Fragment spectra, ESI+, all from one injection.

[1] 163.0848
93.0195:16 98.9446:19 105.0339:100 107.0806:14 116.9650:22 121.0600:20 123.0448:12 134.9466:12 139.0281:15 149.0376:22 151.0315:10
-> No formula scored well. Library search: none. RT = 1.7 min

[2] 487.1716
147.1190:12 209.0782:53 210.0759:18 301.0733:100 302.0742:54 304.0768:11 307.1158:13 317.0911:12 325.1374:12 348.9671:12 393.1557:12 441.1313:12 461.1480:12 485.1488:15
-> Precursor loses C2H6O to 441.1313. No formula scored well. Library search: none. RT = 2.2 min

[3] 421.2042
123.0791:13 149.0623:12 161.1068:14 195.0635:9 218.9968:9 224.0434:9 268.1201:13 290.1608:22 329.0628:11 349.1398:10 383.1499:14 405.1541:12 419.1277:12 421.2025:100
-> Fragments with one fitting formula: 161.1068 C10H13N2+. No formula scored well. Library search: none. RT = 2.6 min

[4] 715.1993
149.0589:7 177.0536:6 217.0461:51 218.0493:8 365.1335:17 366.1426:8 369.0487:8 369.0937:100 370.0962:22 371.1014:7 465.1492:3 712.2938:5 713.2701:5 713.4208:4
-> Formula candidates: C33H35N2O16+, score 0.12. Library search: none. RT = 5.0 min

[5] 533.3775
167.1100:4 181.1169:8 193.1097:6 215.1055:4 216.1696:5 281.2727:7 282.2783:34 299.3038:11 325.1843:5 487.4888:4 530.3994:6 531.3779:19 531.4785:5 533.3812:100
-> No formula scored well. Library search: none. RT = 8.5 min

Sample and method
Sample origin: Homo sapiens
Mass spectrometer: maXis
Study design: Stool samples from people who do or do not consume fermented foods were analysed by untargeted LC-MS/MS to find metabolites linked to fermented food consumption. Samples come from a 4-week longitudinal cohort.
Sample: material: feces
Dataset: Danone fermentation study
MassIVE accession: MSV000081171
